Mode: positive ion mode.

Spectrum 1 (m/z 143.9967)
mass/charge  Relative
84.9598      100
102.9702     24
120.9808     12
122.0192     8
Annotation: Likely inorganic or metal-containing ion. tR 77 s.

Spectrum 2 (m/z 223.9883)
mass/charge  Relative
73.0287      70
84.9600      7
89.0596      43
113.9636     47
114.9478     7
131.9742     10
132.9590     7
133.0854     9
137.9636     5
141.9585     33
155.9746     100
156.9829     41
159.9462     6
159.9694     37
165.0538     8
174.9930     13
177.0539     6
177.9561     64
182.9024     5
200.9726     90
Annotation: Likely inorganic or metal-containing ion. tR 71 s.

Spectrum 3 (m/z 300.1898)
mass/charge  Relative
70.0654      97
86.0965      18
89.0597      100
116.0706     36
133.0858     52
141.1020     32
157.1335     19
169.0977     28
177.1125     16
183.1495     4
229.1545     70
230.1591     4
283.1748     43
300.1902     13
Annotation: Tentatively Ala-Pro-Ile, CCC(C)C(NC(=O)C1CCCN1C(=O)C(C)N)C(=O)O or a related isomer (C14H25N3O4, [M+H]+). tR 77 s.
Chance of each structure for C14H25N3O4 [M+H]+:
- Ala-Pro-Ile, CCC(C)C(NC(=O)C1CCCN1C(=O)C(C)N)C(=O)O 13%
- Ala-Pro-Leu, CC(C)CC(NC(=O)C1CCCN1C(=O)C(C)N)C(=O)O 4%
- something else 83%
Peaks:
- 300.1902 precursor
- 229.1545 C11H21N2O3+ (C3H5NO lost)
- 183.1495 C10H19N2O+
- 169.0977 C8H13N2O2+
- 157.1335 C8H17N2O+
- 141.1020 C7H13N2O+
- 116.0706 C5H10NO2+
- 86.0965 C5H12N+
- 70.0654 C4H8N+

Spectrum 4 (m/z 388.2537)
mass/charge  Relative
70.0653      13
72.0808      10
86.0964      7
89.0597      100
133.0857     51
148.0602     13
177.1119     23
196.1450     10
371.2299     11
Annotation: Likely Octaethylene glycol, OCCOCCOCCOCCOCCOCCOCCOCCO (C16H34O9, [M+NH4]+). Likely class: Organooxygen compounds. tR 72 s.
Chance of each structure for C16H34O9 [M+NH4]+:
- Octaethylene glycol, OCCOCCOCCOCCOCCOCCOCCOCCO 88%
- something else 12%
Peaks:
- 371.2299 C16H35O9+ (NH3 lost)
- 177.1119 C8H17O4+ (*CCOCCOCCOCCO)
- 133.0857 C6H13O3+ (*CCOCCOCCO)
- 89.0597 C4H9O2+ (*CCOCCO)

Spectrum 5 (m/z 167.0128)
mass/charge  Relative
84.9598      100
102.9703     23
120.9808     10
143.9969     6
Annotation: Likely inorganic or metal-containing ion. tR 58 s.

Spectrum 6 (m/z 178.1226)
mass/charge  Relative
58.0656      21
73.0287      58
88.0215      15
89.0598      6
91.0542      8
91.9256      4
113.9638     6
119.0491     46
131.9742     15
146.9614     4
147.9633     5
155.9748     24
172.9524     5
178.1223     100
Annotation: The ion is C11H16NO+. tR 71 s.

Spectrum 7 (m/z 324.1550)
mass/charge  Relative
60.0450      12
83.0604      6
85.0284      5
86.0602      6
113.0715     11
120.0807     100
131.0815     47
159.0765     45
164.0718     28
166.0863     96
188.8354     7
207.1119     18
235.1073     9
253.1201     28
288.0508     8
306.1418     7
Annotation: [M+H]+ of C15H21N3O5; probably Ala-Ser-Phe, CC(N)C(=O)NC(CO)C(=O)NC(Cc1ccccc1)C(=O)O or a near isomer. Likely class: Polypeptides. tR 74 s.
Chance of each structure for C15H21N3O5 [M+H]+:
- Ala-Ser-Phe, CC(N)C(=O)NC(CO)C(=O)NC(Cc1ccccc1)C(=O)O 75%
- something else 25%
Peaks:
- 253.1201 C15H15N3O+•
- 235.1073 C12H15N2O3+ (C3H7NO2 lost)
- 207.1119 C11H15N2O2+
- 166.0863 C9H12NO2+
- 159.0765 C6H11N2O3+
- 131.0815 C5H11N2O2+
- 120.0807 C8H10N+
- 113.0715 C5H9N2O+
- 86.0602 C4H8NO+
- 85.0284 C4H5O2+
- 83.0604 C4H7N2+
- 60.0450 C2H6NO+

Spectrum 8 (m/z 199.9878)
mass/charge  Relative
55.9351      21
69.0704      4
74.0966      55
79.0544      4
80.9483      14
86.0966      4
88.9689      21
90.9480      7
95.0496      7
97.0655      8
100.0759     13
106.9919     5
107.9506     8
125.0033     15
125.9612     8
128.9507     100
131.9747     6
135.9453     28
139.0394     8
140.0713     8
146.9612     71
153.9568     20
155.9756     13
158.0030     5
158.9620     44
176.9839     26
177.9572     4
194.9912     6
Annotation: Likely inorganic or metal-containing ion. tR 56 s.

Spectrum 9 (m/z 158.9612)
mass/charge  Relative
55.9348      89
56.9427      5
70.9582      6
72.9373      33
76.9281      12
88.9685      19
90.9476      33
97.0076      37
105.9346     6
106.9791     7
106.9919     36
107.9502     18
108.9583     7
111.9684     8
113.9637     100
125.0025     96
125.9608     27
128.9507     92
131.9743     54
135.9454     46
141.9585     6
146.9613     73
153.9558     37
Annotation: Likely inorganic or metal-containing ion. tR 76 s.

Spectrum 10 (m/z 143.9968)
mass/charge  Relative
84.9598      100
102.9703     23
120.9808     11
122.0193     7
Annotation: Likely inorganic or metal-containing ion. tR 55 s.

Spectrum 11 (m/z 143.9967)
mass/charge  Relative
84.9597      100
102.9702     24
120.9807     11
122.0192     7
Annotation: Likely inorganic or metal-containing ion. tR 66 s.

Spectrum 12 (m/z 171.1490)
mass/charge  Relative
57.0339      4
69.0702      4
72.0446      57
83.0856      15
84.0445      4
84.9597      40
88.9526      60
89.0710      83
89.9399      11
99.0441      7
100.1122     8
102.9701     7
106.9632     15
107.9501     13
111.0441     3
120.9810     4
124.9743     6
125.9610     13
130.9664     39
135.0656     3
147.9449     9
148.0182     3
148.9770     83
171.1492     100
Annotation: Likely formula C9H18N2O ([M+H]+, ion C9H19N2O+). Much of the strong signal is not assigned to this ion. tR 76 s.

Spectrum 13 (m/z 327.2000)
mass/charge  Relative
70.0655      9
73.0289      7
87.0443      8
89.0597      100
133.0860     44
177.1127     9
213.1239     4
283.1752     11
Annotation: Likely heptaethylene glycol, OCCOCCOCCOCCOCCOCCOCCO (C14H30O8, [M+H]+). Likely class: Organooxygen compounds. tR 73 s.
Chance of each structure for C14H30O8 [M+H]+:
- heptaethylene glycol, OCCOCCOCCOCCOCCOCCOCCO 73%
- something else 27%
Peaks:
- 283.1752 C12H27O7+ (C2H4O lost)
- 177.1127 C8H17O4+ (*CCOCCOCCOCCO)
- 133.0860 C6H13O3+ (*CCOCCOCCO)
- 89.0597 C4H9O2+ (*CCOCCO)
- 87.0443 C4H7O2+
- 73.0289 C3H5O2+

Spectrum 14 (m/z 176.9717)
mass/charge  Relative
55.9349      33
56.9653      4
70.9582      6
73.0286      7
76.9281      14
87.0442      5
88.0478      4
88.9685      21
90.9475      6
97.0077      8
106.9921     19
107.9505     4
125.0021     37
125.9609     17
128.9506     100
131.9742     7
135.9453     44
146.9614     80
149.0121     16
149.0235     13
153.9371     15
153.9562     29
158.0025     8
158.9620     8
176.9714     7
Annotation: Likely inorganic or metal-containing ion. tR 77 s.

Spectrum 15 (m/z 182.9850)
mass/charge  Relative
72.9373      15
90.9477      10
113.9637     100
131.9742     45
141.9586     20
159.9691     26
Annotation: Likely inorganic or metal-containing ion. tR 67 s.

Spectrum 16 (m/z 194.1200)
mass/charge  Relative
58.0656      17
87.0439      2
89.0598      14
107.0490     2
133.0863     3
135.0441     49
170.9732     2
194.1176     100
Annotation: Likely formula C11H15NO2 ([M+H]+, ion C11H16NO2+). tR 61 s.
Chance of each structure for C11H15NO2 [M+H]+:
- Butyl 4-aminobenzoate, CCCCOC(=O)c1ccc(N)cc1 20%
- pentyl pyridine-4-carboxylate, CCCCCOC(=O)c1ccncc1 4%
- something else 76%
Peaks:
- 194.1176 precursor
- 135.0441 C8H7O2+ (C3H9N lost)
- 107.0490 C7H7O+ (C4H9NO lost)
- 87.0439 C4H7O2+
- 58.0656 C3H8N+

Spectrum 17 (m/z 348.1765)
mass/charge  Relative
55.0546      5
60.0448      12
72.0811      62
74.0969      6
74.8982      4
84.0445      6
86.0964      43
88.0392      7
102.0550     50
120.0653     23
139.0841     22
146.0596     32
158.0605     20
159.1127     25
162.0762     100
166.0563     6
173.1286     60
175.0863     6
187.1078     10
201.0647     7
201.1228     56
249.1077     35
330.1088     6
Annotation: Ion formula probably C14H26N3O7+. tR 64 s.
Chance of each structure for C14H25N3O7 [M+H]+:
- Glu-Val-Thr, CC(C)C(NC(=O)C(N)CCC(=O)O)C(=O)NC(C(=O)O)C(C)O 5%
- Ser-Leu-Glu, CC(C)CC(NC(=O)C(N)CO)C(=O)NC(CCC(=O)O)C(=O)O 4%
- COC(=O)C(CCC(=O)O)NC(=O)C(CO)NC(=O)C(N)C(C)C (in silico) 3%
- Val-Glu-Thr, CC(C)C(N)C(=O)NC(CCC(=O)O)C(=O)NC(C(=O)O)C(C)O 3%
- something else 85%
Peaks:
- 249.1077 C9H17N2O6+ (C5H9NO lost)
- 201.1228 C9H17N2O3+
- 201.0647 C11H9N2O2+
- 187.1078 C8H15N2O3+
- 175.0863 C10H11N2O+
- 173.1286 C8H17N2O2+
- 162.0762 C6H12NO4+
- 159.1127 C7H15N2O2+
- 158.0605 C10H8NO+
- 146.0596 C9H8NO+
- 120.0653 C4H10NO3+
- 102.0550 C4H8NO2+
- 88.0392 C3H6NO2+
- 86.0964 C5H12N+
- 84.0445 C4H6NO+
- 74.0969 C4H12N+
- 72.0811 C4H10N+
- 60.0448 C2H6NO+
- 55.0546 C4H7+

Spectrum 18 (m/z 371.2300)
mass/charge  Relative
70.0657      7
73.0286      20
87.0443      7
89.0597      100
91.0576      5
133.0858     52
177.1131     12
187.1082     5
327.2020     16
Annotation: [M+H]+ of C16H34O9; probably Octaethylene glycol, OCCOCCOCCOCCOCCOCCOCCOCCO or a near isomer. tR 74 s.
Chance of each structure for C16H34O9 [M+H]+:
- Octaethylene glycol, OCCOCCOCCOCCOCCOCCOCCOCCO 45%
- something else 55%
Peaks:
- 327.2020 C14H31O8+ (C2H4O lost)
- 177.1131 C8H17O4+
- 133.0858 C6H13O3+
- 89.0597 C4H9O2+
- 87.0443 C4H7O2+
- 73.0286 C3H5O2+

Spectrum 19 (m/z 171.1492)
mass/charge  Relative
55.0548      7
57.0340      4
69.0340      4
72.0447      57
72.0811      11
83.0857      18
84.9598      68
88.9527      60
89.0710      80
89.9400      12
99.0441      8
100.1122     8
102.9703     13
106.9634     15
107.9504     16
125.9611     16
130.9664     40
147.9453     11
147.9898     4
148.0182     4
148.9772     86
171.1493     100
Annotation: The ion is C9H19N2O+. Possibly formed in the source. Much of the strong signal is not assigned to this ion. tR 55 s.

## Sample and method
Source given for the study: environmental samples
MS platform: Q Exactive
Preparation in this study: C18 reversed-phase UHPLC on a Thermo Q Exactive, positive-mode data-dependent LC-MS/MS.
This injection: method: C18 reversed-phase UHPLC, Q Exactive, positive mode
Data set: EMP 500 Metabolomics
